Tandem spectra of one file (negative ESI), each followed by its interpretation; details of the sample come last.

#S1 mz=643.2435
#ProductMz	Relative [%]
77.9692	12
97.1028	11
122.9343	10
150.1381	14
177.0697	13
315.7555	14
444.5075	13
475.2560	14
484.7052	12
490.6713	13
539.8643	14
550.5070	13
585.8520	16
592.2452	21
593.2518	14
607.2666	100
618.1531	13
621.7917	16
Neutral losses: HCl to 607.2666.

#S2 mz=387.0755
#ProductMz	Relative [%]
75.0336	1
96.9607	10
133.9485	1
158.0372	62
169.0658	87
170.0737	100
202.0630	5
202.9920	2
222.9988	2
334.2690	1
Candidate ion formulas, none certain: C16H19O9S- 0.69. Top candidate: [M-H]- of C16H20O9S. Assuming C16H19O9S-: fragment formulas: 169.0658 C12H9O-, 96.9607 HO4S-.

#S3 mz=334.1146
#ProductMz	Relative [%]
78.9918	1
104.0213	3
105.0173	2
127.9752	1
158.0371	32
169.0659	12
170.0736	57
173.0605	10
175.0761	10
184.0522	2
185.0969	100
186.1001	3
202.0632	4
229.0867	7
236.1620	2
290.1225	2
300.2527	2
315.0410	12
Not annotated.

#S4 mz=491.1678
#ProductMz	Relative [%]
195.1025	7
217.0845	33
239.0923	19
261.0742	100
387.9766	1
Candidate ion formulas, none certain: C21H32O11P- 0.58. Top candidate: [M-H]- of C21H33O11P. Assuming C21H32O11P-: fragments: 261.0742 C7H18O8P-, 217.0845 C6H18O6P-.

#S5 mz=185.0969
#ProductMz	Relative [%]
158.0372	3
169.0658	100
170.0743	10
C13H13O-; most likely C13H14O as [M-H]-. No structure assigned.
Structure candidates for C13H14O [M-H]-, most likely first: 2-Hydroxy-4-isopropylnaphthalene, CC(C)c1cc(O)cc2ccccc12, p=0.10 | not listed, p=0.90

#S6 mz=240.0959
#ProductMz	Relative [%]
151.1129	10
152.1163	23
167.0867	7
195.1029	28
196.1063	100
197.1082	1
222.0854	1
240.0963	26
Neutral losses: CO2 to 196.1063.

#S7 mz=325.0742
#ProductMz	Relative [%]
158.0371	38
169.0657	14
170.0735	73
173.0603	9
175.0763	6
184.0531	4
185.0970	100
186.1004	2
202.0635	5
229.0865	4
Candidate ion formulas, none certain: C15H17O6S- 0.88. Top candidate: [M-H]- of C15H18O6S. Assuming C15H17O6S-: fragment formulas: 185.0970 C13H13O-, 175.0763 C11H11O2-, 173.0603 C11H9O2-, 169.0657 C12H9O-.

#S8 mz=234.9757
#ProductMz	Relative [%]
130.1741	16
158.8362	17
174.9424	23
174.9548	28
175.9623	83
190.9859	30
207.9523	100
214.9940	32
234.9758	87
Reads as inorganic or metal-containing ion.

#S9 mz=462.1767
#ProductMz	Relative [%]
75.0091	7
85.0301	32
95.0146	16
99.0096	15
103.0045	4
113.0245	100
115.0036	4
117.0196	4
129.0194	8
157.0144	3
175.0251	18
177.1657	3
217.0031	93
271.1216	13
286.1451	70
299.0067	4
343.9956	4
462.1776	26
Neutral losses: C6H8O6 to 286.1451. C23H28NO9-; most likely C23H29NO9 as [M-H]-. No structure assigned.

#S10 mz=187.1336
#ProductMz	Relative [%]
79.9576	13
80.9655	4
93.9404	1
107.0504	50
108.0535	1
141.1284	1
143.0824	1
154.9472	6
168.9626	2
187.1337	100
Candidate ion formulas, none certain: C10H19O3- 0.66.

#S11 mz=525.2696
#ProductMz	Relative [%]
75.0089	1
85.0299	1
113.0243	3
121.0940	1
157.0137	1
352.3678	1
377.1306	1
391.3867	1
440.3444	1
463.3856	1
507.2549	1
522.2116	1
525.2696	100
Peaks explained: 157.0137 C6H5O5-, 113.0243 C5H5O3-, 85.0299 C4H5O2-, 75.0089 C2H3O3-. C27H41O10-; most likely C27H42O10 as [M-H]-. No structure assigned.
Structure candidates for C27H42O10 [M-H]-, most likely first: CC12CCC(OC3OC(C(=O)O)C(O)C(O)C3O)CC1CCC1C2C(=O)CC2(C)C1CCC2(O)CCO, p=0.16 | not listed, p=0.84

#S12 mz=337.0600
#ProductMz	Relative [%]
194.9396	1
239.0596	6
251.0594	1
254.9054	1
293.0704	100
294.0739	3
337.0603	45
Neutral losses: CO2 to 293.0704. Candidate ion formulas, none certain: C12H17O9S- 0.80. Top candidate: [M-H]- of C12H18O9S. Assuming C12H17O9S-: fragments: 293.0704 C11H17O7S-, 239.0596 C8H15O6S-.

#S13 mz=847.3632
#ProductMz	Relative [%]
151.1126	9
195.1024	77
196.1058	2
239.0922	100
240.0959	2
Peaks explained: 239.0922 C12H15O5-, 195.1024 C11H15O3-, 151.1126 C10H15O-. [M+HCOO]- of C40H50N8O10; a weak lead is Dermorphin, CC(NC(=O)C(N)Cc1ccc(O)cc1)C(=O)NC(Cc1ccccc1)C(=O)NCC(=O)NC(Cc1ccc(O)cc1)C(=O)N1CCCC1C(=O)NC(CO)C(N)=O or something close to it.

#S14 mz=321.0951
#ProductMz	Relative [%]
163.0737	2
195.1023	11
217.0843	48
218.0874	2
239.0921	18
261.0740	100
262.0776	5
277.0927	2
Neutral losses: C2H4O2 to 261.0740. C14H18NaO7-; most likely C13H18O5 as [M-H+HCOONa]-. No structure assigned. This ion alone may not settle the call.

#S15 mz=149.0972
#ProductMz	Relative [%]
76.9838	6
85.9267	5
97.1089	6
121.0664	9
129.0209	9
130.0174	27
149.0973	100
Neutral losses: C2H4 to 121.0664. Tentative composition C10H13O-.
